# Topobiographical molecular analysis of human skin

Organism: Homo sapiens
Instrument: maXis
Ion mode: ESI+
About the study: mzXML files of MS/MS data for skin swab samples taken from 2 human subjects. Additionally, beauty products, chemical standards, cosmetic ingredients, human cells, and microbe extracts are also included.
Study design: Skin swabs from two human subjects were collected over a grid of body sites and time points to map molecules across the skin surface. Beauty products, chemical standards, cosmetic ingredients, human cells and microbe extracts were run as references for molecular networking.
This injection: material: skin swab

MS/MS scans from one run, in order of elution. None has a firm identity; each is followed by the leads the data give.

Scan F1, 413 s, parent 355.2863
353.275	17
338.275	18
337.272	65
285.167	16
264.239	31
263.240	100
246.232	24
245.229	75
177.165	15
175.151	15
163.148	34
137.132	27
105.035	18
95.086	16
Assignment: Ion formula C21H39O4+; adduct and structure open.

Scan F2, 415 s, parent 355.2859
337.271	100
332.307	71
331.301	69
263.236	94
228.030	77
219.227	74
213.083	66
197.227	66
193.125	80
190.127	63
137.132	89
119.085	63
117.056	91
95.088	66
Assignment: Tentative composition C21H39O4+.

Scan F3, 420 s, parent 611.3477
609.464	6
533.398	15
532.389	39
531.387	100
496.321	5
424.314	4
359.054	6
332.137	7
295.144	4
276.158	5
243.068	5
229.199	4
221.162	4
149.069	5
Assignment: Tentative composition C27H56NaO11S+. A better scan would help confirm this.
Chance of each structure for C27H56O11S [M+Na]+: CCCCCCCCCCCCCOCCOCCOCCOCCOCCOCCOCCOS(=O)(=O)O, p=0.37; other, p=0.63
Peak formulas, by exact mass: 531.387 C27H56NaO8+ (loss of SO3); 229.199 C14H29S+

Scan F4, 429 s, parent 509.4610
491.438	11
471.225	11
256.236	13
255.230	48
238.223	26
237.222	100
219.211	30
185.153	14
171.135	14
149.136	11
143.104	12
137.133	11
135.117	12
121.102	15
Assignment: Tentative composition C32H61O4+. Class: Fatty Acyls.
Peak formulas, by exact mass: 491.438 C32H59O3+ (loss of H2O); 255.230 C16H31O2+; 237.222 C16H29O+; 219.211 C16H27+; 185.153 C11H21O2+; 171.135 C10H19O2+; 143.104 C8H15O2+; 137.133 C10H17+; 135.117 C10H15+; 121.102 C9H13+

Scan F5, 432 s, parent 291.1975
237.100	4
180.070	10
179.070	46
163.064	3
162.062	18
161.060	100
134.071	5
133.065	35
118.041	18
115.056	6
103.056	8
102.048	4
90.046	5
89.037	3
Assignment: Best structure, with high confidence: Octinoxate, CCCCC(CC)COC(=O)C=Cc1ccc(OC)cc1 (C18H26O3, [M+H]+). Class: Cinnamic acids and derivatives. A better scan would help confirm this.
Chance of each structure for C18H26O3 [M+H]+: Octinoxate, CCCCC(CC)COC(=O)C=Cc1ccc(OC)cc1, p=0.92; other, p=0.08
Peak formulas, by exact mass: 179.070 C10H11O3+ (*OC(=O)C=Cc1ccc(OC)cc1); 161.060 C10H9O2+ (*C(=O)C=Cc1ccc(OC)cc1); 133.065 C9H9O+ (*C=Cc1ccc(OC)cc1)

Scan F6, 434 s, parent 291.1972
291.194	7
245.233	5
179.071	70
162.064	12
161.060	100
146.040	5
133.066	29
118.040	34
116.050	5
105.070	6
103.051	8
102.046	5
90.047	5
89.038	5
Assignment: Best structure, with high confidence: Octinoxate, CCCCC(CC)COC(=O)C=Cc1ccc(OC)cc1 (C18H26O3, [M+H]+). Class: Cinnamic acids and derivatives. A better scan would help confirm this.
Chance of each structure for C18H26O3 [M+H]+: Octinoxate, CCCCC(CC)COC(=O)C=Cc1ccc(OC)cc1, p=0.92; other, p=0.08
Peak formulas, by exact mass: 291.194 C18H27O3+ precursor; 179.071 C10H11O3+ (*OC(=O)C=Cc1ccc(OC)cc1); 161.060 C10H9O2+ (*C(=O)C=Cc1ccc(OC)cc1); 133.066 C9H9O+ (*C=Cc1ccc(OC)cc1); 105.070 C8H9+; 89.038 C7H5+

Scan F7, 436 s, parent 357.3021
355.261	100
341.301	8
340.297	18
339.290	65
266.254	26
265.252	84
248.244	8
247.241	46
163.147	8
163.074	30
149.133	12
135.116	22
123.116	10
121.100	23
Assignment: Ion formula C21H41O4+; adduct and structure open. Class: Glycerolipids.
Peak formulas, by exact mass: 339.290 C21H39O3+ (loss of H2O); 265.252 C18H33O+ (loss of C3H8O3); 247.241 C18H31+; 163.147 C12H19+; 149.133 C11H17+; 135.116 C10H15+; 123.116 C9H15+; 121.100 C9H13+

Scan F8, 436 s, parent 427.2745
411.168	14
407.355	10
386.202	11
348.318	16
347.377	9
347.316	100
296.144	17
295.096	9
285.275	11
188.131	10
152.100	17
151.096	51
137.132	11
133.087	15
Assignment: Tentatively 2-[2-(2-tetradecoxyethoxy)ethoxy]ethyl hydrogen sulfate, CCCCCCCCCCCCCCOCCOCCOCCOS(=O)(=O)O or a related isomer (C20H42O7S, [M+H]+).
Chance of each structure for C20H42O7S [M+H]+: 2-[2-(2-tetradecoxyethoxy)ethoxy]ethyl hydrogen sulfate, CCCCCCCCCCCCCCOCCOCCOCCOS(=O)(=O)O, p=0.68; other, p=0.32
Peak formulas, by exact mass: 347.316 C20H43O4+ (loss of SO3); 285.275 C18H37O2+; 151.096 C6H15O4+; 137.132 C10H17+

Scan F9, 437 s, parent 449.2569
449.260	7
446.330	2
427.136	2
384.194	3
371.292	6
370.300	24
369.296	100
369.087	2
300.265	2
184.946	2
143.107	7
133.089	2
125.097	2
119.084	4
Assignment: Likely 2-[2-(2-tetradecoxyethoxy)ethoxy]ethyl hydrogen sulfate, CCCCCCCCCCCCCCOCCOCCOCCOS(=O)(=O)O or a close isomer (C20H42O7S, [M+Na]+). Class: Organic sulfuric acids and derivatives. A better scan would help confirm this.
Chance of each structure for C20H42O7S [M+Na]+: 2-[2-(2-tetradecoxyethoxy)ethoxy]ethyl hydrogen sulfate, CCCCCCCCCCCCCCOCCOCCOCCOS(=O)(=O)O, p=0.74; other, p=0.26
Peak formulas, by exact mass: 369.296 C20H42NaO4+ (loss of SO3); 143.107 C8H15O2+

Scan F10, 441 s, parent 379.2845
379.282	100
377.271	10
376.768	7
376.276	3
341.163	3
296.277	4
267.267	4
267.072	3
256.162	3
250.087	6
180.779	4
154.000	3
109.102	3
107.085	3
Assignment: Ion formula C21H40NaO4+; adduct and structure open. Another ion of the same compound would help confirm this.

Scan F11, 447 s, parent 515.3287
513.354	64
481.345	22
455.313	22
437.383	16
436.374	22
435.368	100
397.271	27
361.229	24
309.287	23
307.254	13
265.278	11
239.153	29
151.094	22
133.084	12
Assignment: Tentative composition C24H51O9S+. A better scan would help confirm this.

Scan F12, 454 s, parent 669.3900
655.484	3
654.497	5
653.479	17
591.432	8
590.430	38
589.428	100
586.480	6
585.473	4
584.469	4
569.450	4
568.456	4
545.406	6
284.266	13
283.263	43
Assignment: Tentatively CCCCCCCCCCCCCCOCCOCCOCCOCCOCCOCCOCCOCCOS(=O)(=O)O or a related isomer (C30H62O12S, [M+Na]+). A better scan would help confirm this.
Chance of each structure for C30H62O12S [M+Na]+: CCCCCCCCCCCCCCOCCOCCOCCOCCOCCOCCOCCOCCOS(=O)(=O)O, p=0.53; other, p=0.47
Peak formulas, by exact mass: 589.428 C30H62NaO9+ (loss of SO3); 283.263 C18H35O2+

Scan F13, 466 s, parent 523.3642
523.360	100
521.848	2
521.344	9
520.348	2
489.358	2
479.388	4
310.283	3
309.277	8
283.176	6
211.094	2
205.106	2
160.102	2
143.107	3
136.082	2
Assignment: Tentative composition C28H52NaO7+. Another ion of the same compound would help confirm this.

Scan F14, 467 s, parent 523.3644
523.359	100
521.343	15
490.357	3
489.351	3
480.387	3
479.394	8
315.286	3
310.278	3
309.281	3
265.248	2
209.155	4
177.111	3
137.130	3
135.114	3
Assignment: Tentative composition C28H52NaO7+. Another ion of the same compound would help confirm this.

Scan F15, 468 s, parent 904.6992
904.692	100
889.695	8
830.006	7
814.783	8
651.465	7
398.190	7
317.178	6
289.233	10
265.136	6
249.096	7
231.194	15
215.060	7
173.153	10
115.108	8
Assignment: Tentative composition C46H98NO15+. Another ion of the same compound would help confirm this.

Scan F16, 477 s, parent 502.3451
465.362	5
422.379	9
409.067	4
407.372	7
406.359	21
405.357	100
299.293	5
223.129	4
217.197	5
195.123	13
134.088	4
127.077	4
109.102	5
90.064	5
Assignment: Tentatively CCCCCCCCCCCCCCCOCCOCCOCCOCCOS(=O)(=O)O or a related isomer (C23H48O8S, [M+NH4]+). A better scan would help confirm this.
Chance of each structure for C23H48O8S [M+NH4]+: CCCCCCCCCCCCCCCOCCOCCOCCOCCOS(=O)(=O)O, p=0.54; other, p=0.46
Peak formulas, by exact mass: 405.357 C23H49O5+ (loss of H3NO3S); 299.293 C19H39O2+; 223.129 C13H19O3+; 217.197 C13H29S+; 195.123 C8H19O5+; 109.102 C8H13+

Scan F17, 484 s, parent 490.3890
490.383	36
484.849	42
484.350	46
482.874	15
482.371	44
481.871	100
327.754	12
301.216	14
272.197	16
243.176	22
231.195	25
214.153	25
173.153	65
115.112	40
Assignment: Tentative composition C30H52NO4+. A better scan would help confirm this.

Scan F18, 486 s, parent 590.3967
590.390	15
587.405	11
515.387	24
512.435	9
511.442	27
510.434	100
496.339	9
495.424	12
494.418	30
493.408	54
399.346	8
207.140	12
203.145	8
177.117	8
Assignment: Tentative composition C27H60NO10S+. A better scan would help confirm this.

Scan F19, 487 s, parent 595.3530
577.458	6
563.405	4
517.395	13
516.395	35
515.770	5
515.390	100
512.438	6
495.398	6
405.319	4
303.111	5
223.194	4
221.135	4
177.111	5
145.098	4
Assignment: Tentatively CCCCCCCCCCCCCCCOCCOCCOCCOCCOCCOCCOS(=O)(=O)O or a related isomer (C27H56O10S, [M+Na]+). Another ion of the same compound would help confirm this.
Peak formulas, by exact mass: 515.390 C27H56NaO7+ (loss of SO3); 177.111 C8H17O4+

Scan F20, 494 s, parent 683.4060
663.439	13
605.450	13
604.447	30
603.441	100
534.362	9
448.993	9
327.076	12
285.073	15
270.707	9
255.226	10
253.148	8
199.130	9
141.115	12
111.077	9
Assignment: Tentative composition C31H64NaO12S+. A better scan would help confirm this.
Chance of each structure for C31H64O12S [M+Na]+: CCCCCCCCCCCCCCCOCCOCCOCCOCCOCCOCCOCCOCCOS(=O)(=O)O (in silico), p=0.12; other, p=0.88
Peak formulas, by exact mass: 603.441 C31H64NaO9+ (loss of SO3); 253.148 C11H25O4S+; 111.077 C5H12NaO+

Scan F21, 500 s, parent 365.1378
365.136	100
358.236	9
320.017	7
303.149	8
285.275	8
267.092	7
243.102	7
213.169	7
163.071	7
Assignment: Ion formula C20H22NaO5+; adduct and structure open. Another ion of the same compound would help confirm this.

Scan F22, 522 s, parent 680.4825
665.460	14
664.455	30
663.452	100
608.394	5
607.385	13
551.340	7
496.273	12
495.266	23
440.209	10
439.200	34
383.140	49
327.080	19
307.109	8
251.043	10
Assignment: Likely Tris(2,4-di-tert-butylphenyl)phosphate, CC(C)(C)c1ccc(OP(=O)(Oc2ccc(C(C)(C)C)cc2C(C)(C)C)Oc2ccc(C(C)(C)C)cc2C(C)(C)C)c(C(C)(C)C)c1 (C42H63O4P, [M+NH4]+).
Chance of each structure for C42H63O4P [M+NH4]+: Tris(2,4-di-tert-butylphenyl)phosphate, CC(C)(C)c1ccc(OP(=O)(Oc2ccc(C(C)(C)C)cc2C(C)(C)C)Oc2ccc(C(C)(C)C)cc2C(C)(C)C)c(C(C)(C)C)c1, p=0.82; other, p=0.18
Peak formulas, by exact mass: 663.452 C42H64O4P+ (loss of NH3); 607.385 C38H56O4P+ (loss of C4H11N); 495.266 C30H40O4P+; 439.200 C26H32O4P+; 383.140 C22H24O4P+; 251.043 C12H12O4P+

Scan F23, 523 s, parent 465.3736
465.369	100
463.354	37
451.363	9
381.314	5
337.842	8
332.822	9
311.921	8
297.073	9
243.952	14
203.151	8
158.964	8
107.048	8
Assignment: Tentative composition C30H50NaO2+. Another ion of the same compound would help confirm this.

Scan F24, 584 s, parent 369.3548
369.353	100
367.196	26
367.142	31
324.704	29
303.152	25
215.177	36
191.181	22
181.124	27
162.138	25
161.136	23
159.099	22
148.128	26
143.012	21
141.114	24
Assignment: Tentative composition C27H45+. A better scan would help confirm this.
